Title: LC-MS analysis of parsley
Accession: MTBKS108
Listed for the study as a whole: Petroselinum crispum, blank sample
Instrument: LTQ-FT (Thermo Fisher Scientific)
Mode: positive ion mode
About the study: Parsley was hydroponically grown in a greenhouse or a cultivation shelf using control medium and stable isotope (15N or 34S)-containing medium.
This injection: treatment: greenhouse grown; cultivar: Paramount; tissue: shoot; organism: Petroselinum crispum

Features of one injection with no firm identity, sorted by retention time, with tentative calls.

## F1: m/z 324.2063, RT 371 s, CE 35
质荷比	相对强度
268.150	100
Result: Tentative composition C20H26N3O+. This scan alone may not settle the call. Some main peaks are unassigned, so the spectrum may be mixed.

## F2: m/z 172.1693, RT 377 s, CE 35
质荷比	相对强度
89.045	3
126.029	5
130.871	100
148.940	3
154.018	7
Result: Tentative composition C10H22NO+. Some main peaks are unassigned, so the spectrum may be mixed.

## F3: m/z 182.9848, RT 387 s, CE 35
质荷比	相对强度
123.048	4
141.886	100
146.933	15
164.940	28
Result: Likely inorganic or metal-containing ion. The spectrum may be mixed.

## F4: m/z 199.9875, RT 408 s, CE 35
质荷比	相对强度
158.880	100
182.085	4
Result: Likely inorganic or metal-containing ion. This scan alone may not settle the call.

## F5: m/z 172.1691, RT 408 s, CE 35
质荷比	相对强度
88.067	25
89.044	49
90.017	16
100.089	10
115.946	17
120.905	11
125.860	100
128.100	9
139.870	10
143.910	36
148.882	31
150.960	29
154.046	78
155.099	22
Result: Tentative composition C10H22NO+. This scan alone may not settle the call. Some main peaks are unassigned, so the spectrum may be mixed.

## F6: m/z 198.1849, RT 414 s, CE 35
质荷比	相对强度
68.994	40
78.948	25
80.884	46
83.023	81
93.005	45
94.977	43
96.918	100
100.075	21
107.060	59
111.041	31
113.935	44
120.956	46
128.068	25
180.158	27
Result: Tentative composition C12H24NO+. This scan alone may not settle the call. Some main peaks are unassigned, so the spectrum may be mixed.

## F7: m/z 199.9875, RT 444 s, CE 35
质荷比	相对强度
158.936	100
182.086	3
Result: Likely inorganic or metal-containing ion. This scan alone may not settle the call.

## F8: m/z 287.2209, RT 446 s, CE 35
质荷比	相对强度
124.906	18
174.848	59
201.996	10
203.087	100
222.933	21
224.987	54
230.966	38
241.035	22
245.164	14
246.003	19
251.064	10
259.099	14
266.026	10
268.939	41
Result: Tentative composition C16H31O4+. This scan alone may not settle the call. Some main peaks are unassigned, so the spectrum may be mixed.

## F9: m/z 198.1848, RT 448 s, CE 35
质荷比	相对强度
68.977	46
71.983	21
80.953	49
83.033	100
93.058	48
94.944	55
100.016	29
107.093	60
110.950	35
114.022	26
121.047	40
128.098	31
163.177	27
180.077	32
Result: Tentative composition C12H24NO+. Some main peaks are unassigned, so the spectrum may be mixed.

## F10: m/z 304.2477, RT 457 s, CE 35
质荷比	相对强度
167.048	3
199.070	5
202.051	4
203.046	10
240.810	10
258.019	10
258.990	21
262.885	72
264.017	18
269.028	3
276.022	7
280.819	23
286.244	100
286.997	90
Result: Tentative composition C16H34NO4+. This ion alone may not settle the call. Some main peaks are unassigned, so the spectrum may be mixed.

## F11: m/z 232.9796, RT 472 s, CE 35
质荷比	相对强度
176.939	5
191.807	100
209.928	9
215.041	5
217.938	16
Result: Likely inorganic or metal-containing ion.

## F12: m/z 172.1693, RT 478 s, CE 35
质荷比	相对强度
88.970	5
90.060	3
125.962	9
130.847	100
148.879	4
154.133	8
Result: Tentative composition C10H22NO+. This scan alone may not settle the call. Some main peaks are unassigned, so the spectrum may be mixed.

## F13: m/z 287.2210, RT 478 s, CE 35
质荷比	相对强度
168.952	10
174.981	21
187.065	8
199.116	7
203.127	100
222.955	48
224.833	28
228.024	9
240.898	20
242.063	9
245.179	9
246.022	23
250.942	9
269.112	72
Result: Tentative composition C16H31O4+. Some main peaks are unassigned, so the spectrum may be mixed.

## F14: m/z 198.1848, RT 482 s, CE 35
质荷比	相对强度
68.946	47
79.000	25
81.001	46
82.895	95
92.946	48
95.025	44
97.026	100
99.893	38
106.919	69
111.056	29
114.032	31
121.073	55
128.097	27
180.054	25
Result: Tentative composition C12H24NO+. Some main peaks are unassigned, so the spectrum may be mixed.

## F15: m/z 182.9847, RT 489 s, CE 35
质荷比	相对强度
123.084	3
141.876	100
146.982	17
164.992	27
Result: Likely inorganic or metal-containing ion. The spectrum may be mixed.

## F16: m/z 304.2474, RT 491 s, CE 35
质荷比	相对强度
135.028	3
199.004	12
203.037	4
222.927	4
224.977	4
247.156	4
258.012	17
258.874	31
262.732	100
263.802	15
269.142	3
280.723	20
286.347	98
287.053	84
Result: Tentative composition C16H34NO4+. This ion alone may not settle the call. Some main peaks are unassigned, so the spectrum may be mixed.

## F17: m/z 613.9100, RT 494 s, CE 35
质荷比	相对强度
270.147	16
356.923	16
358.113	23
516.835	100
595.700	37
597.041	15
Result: Likely inorganic or metal-containing ion. The spectrum may be mixed.

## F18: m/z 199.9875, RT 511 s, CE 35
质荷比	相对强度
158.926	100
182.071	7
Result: Likely inorganic or metal-containing ion. This scan alone may not settle the call. The spectrum may be mixed.

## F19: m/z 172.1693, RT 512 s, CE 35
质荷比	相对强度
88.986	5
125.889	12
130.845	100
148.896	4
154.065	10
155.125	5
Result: Tentative composition C10H22NO+. Some main peaks are unassigned, so the spectrum may be mixed. The spectrum may be mixed.

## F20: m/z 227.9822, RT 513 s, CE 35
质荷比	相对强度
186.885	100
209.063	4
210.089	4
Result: Likely inorganic or metal-containing ion.

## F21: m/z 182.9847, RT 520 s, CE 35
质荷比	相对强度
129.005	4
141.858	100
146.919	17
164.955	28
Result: Likely inorganic or metal-containing ion. The spectrum may be mixed.

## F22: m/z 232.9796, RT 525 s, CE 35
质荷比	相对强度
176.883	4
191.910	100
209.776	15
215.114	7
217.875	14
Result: Likely inorganic or metal-containing ion.

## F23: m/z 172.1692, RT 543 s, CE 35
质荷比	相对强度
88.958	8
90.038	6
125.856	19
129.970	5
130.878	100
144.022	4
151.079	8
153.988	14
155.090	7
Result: Tentative composition C10H22NO+. Some main peaks are unassigned, so the spectrum may be mixed.

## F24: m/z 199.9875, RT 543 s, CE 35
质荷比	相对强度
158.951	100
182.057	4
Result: Likely inorganic or metal-containing ion. This scan alone may not settle the call.

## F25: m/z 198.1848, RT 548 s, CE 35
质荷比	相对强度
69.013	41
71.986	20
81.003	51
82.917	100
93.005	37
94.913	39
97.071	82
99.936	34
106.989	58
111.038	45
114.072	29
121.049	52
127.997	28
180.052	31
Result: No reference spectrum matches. No formula scored well.

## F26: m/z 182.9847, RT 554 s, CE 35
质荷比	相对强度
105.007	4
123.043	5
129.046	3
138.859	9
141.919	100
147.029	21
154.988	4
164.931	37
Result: Likely inorganic or metal-containing ion. The spectrum may be mixed.

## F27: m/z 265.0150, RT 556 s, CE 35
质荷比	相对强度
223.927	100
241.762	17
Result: Likely inorganic or metal-containing ion. This scan alone may not settle the call.

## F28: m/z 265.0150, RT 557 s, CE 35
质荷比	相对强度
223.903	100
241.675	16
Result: Likely inorganic or metal-containing ion. This scan alone may not settle the call.

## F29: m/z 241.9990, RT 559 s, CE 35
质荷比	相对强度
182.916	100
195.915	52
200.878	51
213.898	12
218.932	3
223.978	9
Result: Likely inorganic or metal-containing ion.
